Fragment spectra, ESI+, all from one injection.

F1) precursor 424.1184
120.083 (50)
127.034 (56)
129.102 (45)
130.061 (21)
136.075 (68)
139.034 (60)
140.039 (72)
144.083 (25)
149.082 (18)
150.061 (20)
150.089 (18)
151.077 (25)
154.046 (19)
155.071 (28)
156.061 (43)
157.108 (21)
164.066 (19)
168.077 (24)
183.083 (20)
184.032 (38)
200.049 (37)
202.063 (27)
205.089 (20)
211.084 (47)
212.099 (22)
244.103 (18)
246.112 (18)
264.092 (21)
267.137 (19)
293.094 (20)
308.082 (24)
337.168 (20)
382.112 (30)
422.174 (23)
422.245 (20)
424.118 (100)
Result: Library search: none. Ranked ion formulas (unconfirmed): C18H22N3O7S+, score 0.17. Retention 1.5 min.

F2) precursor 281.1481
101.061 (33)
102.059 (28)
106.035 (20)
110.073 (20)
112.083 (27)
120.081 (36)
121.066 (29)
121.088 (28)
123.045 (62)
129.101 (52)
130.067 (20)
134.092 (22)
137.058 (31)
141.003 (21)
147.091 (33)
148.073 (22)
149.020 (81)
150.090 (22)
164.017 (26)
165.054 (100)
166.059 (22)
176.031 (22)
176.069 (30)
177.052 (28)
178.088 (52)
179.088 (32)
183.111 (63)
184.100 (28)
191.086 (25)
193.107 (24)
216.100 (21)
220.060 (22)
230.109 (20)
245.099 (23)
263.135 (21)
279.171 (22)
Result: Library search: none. Formula: undetermined. Small ions: 123.045 C7H7O2+, 120.081 C8H10N+. Retention 1.6 min.

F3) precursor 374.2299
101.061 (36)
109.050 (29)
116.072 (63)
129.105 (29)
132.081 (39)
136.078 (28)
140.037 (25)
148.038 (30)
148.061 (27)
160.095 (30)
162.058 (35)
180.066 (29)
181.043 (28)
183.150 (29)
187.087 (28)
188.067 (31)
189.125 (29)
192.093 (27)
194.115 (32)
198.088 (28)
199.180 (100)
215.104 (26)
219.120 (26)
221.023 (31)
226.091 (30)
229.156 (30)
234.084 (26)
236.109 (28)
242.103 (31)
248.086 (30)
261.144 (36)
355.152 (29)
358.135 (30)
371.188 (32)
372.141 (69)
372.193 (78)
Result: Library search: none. Formula: undetermined. Small ions: 132.081 C9H10N+, 101.061 C5H9O2+. Retention 1.6 min.

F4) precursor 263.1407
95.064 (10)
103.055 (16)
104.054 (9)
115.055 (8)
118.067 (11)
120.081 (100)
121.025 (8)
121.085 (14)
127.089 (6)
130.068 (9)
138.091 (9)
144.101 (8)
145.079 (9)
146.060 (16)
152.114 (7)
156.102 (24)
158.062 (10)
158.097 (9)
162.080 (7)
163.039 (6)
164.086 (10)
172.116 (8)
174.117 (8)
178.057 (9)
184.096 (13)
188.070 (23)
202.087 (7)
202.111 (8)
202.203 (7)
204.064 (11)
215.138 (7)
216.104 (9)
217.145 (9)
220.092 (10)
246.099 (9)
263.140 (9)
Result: Best ion formula, uncertain: C14H19N2O3+. A better scan would help confirm this. (p = 0.70). Retention 1.7 min.
Peak formulas, by exact mass: 103.055 = C8H7+; 115.055 = C9H7+; 120.081 = C8H10N+; 138.091 = C8H12NO+; 144.101 = C7H14NO2+; 146.060 = C9H8NO+; 156.102 = C8H14NO2+; 158.097 = C11H12N+; 163.039 = C9H7O3+; 184.096 = C9H14NO3+ (loss of C5H5N); 188.070 = C11H10NO2+ (loss of C3H9NO); 202.087 = C12H12NO2+ (loss of C2H7NO); 204.064 = C11H10NO3+ (loss of C3H9N); 263.140 = precursor

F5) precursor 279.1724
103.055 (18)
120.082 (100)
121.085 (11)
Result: The ion is C15H23N2O3+. A better scan would help confirm this. Retention 3.0 min.

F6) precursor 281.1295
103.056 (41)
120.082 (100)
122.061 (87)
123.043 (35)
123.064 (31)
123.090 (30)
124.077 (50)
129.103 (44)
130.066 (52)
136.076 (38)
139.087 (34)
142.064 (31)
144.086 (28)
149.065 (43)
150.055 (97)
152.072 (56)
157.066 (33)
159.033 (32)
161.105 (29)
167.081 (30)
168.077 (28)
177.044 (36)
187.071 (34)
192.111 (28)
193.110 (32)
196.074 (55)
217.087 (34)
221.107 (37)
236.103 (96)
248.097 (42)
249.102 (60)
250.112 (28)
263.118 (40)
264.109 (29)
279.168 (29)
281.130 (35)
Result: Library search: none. Formula: undetermined. Neutral losses: H2O to 263.118, CH4O to 249.102, C2H4O2 to 221.107. Small ions: 122.061 C7H8NO+, 120.082 C8H10N+. Retention 3.1 min.

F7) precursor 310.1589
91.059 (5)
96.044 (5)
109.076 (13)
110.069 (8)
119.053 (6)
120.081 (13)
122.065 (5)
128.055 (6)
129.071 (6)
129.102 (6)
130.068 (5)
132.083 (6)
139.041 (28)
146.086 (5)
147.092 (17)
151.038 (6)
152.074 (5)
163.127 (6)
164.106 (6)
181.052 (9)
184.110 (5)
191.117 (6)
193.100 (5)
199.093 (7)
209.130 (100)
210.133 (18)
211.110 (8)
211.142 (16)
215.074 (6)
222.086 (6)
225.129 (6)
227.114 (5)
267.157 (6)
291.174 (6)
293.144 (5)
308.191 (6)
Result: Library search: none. Formula: undetermined. Small ions: 129.071 C10H9+, 120.081 C8H10N+, 109.076 C6H9N2+. Retention 3.2 min.

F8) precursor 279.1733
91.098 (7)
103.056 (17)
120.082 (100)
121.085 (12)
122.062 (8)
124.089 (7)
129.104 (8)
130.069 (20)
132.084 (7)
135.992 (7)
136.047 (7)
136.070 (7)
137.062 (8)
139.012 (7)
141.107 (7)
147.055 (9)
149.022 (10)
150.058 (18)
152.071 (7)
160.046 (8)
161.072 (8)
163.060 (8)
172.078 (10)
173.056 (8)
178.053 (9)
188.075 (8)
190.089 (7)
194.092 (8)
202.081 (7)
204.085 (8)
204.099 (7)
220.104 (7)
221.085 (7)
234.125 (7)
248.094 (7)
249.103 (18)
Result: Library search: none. Ranked ion formulas (unconfirmed): C12H27N2O3S+, score 0.27. Small ions: 152.071 C8H10NO2+. Retention 3.5 min.

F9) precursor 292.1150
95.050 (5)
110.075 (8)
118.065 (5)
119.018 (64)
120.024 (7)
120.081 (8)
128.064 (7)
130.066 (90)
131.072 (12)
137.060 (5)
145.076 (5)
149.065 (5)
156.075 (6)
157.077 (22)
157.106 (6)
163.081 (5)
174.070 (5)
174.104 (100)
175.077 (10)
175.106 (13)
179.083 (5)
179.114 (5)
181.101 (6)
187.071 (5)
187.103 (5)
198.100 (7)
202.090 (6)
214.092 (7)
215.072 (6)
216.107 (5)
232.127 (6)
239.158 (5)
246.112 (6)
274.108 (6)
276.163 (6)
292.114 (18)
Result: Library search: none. Formula: undetermined. Small ions: 120.081 C8H10N+, 118.065 C8H8N+, 95.050 C6H7O+. Retention 3.6 min.

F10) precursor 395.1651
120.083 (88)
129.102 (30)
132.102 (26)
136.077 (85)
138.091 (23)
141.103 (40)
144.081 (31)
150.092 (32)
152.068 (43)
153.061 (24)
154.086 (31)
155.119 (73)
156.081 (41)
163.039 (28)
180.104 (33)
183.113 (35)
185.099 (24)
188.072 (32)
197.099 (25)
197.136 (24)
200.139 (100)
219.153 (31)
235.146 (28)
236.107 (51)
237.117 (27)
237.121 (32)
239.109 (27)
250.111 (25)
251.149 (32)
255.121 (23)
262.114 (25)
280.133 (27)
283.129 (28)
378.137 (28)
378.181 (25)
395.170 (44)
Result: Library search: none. Formula: undetermined. Neutral losses: NH3 to 378.137. Small ions: 156.081 C11H10N+, 150.092 C9H12NO+, 144.081 C10H10N+, 141.103 C7H13N2O+. Retention 3.8 min.

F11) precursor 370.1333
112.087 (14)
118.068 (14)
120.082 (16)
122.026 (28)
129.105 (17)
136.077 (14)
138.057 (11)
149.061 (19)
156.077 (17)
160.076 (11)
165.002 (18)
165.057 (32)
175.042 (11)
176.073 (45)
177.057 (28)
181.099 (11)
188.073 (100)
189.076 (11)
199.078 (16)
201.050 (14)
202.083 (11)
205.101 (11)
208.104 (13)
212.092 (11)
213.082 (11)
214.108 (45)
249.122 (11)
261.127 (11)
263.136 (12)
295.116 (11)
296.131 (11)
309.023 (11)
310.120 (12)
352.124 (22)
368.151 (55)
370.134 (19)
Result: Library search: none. Formula: undetermined. Neutral losses: H2O to 352.124, C2H2O3 to 296.131. Retention 3.8 min.

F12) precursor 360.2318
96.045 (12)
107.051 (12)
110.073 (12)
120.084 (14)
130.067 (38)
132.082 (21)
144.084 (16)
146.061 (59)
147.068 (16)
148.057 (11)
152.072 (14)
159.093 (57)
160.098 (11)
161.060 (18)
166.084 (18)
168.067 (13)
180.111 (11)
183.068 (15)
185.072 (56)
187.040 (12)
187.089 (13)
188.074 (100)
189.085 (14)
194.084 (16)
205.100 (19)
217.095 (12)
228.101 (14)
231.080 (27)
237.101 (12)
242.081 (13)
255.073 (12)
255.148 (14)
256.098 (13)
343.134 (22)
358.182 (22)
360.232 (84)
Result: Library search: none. Formula: undetermined. Small ions: 132.082 C9H10N+, 96.045 C5H6NO+. Retention 3.9 min.

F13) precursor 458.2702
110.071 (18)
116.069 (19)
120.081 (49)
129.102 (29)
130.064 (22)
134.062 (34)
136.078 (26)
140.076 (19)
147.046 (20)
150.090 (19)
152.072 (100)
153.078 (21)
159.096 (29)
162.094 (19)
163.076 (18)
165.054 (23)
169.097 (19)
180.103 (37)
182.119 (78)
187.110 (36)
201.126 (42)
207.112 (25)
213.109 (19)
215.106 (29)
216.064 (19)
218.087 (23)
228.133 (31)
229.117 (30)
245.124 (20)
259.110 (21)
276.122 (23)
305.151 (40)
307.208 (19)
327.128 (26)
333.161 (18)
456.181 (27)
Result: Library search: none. Formula: undetermined. Small ions: 120.081 C8H10N+, 116.069 C5H10NO2+. Retention 4.1 min.

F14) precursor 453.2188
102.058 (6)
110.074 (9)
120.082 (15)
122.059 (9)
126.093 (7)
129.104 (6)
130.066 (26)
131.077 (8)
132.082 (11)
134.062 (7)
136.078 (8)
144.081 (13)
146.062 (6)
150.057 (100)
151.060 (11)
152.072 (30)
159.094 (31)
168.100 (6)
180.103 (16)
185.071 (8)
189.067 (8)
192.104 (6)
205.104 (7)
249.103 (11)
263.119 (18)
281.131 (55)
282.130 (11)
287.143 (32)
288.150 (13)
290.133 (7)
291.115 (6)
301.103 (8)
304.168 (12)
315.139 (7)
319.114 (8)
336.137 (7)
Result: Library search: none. Formula: undetermined. Small ions: 144.081 C10H10N+, 130.066 C9H8N+. Retention 4.2 min.

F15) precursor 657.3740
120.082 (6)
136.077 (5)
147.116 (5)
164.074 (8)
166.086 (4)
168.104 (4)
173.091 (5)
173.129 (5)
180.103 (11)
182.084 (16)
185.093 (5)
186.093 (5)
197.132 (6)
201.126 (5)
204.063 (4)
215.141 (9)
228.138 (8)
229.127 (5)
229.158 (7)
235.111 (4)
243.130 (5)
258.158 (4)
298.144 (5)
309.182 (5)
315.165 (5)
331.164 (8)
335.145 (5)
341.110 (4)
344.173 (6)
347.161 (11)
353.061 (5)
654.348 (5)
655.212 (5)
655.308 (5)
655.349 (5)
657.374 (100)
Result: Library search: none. Formula: undetermined. Small ions: 147.116 C11H15+, 136.077 C8H10NO+. Retention 4.2 min.

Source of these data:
Organisms in the study include: Homo sapiens, Rattus norvegicus
Acquired on: maXis
Preparation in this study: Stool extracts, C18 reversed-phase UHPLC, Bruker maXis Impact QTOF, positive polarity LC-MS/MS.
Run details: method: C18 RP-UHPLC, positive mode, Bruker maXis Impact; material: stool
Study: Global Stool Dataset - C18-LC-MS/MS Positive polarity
